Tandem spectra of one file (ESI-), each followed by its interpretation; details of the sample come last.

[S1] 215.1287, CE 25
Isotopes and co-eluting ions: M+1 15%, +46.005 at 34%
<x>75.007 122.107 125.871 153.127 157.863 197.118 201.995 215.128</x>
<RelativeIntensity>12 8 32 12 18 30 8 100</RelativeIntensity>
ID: Composition C11H19O4-; not identified further. A better scan would help confirm this. Observed at 357 s.

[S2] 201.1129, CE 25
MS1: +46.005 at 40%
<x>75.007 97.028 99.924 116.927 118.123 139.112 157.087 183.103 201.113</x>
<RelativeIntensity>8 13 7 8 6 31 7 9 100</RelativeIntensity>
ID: Likely formula C10H18O4 ([M-H]-, ion C10H17O4-). A better scan would help confirm this. Observed at 357 s.
Ranked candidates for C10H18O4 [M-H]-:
  Sebacic acid, O=C(O)CCCCCCCCC(=O)O 0.30
  other 0.70

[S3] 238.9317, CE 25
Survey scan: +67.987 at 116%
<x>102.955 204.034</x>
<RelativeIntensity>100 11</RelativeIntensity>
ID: Likely inorganic or metal-containing ion. A better scan would help confirm this. Observed at 358 s.

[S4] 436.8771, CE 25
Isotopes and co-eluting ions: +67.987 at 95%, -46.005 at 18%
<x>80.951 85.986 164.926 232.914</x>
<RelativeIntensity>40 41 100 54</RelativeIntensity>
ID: Likely inorganic or metal-containing ion. Observed at 358 s.

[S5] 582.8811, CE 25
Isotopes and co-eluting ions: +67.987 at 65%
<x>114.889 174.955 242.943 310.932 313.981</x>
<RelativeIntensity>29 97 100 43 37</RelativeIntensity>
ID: Likely inorganic or metal-containing ion. Observed at 359 s.

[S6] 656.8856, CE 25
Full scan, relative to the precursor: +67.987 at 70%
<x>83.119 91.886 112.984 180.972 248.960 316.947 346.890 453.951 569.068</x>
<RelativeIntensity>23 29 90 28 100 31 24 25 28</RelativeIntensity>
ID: Likely inorganic or metal-containing ion. Observed at 359 s.

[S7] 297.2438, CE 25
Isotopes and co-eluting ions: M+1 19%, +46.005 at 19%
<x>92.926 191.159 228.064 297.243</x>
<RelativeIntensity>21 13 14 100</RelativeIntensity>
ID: Ion formula probably C18H33O3-. Observed at 359 s.

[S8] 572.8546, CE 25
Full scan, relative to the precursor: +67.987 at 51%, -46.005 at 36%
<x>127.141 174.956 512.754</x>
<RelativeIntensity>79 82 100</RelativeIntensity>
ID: Likely inorganic or metal-containing ion. A better scan would help confirm this. Observed at 359 s.

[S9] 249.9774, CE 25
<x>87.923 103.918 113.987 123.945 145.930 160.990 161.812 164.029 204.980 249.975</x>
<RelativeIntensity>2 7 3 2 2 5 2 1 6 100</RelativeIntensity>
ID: Likely inorganic or metal-containing ion. Observed at 360 s.

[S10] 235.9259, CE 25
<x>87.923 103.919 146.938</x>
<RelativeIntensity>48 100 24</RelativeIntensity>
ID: Likely inorganic or metal-containing ion. Observed at 360 s.

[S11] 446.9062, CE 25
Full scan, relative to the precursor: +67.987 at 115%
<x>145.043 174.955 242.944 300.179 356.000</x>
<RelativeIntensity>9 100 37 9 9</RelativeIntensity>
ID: Likely inorganic or metal-containing ion. Observed at 360 s.

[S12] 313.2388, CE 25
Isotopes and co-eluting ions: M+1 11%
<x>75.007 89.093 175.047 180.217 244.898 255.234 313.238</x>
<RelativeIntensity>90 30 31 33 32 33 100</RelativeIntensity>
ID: Ion formula probably C18H33O4-. A better scan would help confirm this. Some main peaks are unassigned, so the spectrum may be mixed. Observed at 361 s.

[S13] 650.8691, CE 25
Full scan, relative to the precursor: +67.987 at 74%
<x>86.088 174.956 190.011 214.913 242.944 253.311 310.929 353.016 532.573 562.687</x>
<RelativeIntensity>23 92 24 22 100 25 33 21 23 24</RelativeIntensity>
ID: Likely inorganic or metal-containing ion. A better scan would help confirm this. Observed at 361 s.

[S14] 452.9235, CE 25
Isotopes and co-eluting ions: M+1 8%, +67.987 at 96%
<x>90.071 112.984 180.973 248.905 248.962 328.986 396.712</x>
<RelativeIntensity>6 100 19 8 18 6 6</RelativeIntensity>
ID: Likely inorganic or metal-containing ion. Observed at 362 s.

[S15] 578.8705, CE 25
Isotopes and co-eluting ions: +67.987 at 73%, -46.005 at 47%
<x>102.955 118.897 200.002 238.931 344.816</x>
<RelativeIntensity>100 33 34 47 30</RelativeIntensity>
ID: Likely inorganic or metal-containing ion. Observed at 362 s.

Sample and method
Species: Homo sapiens
MS platform: Thermo Q Exactive Orbitrap
This injection: blank injection
Sample: method: negative ion mode; genotype: control shRNA (shNC); medium: DMEM with 10% fetal bovine serum; material: renal cancer cells; strain: RCC4; extract: methanol-chloroform lipid extraction
Dataset: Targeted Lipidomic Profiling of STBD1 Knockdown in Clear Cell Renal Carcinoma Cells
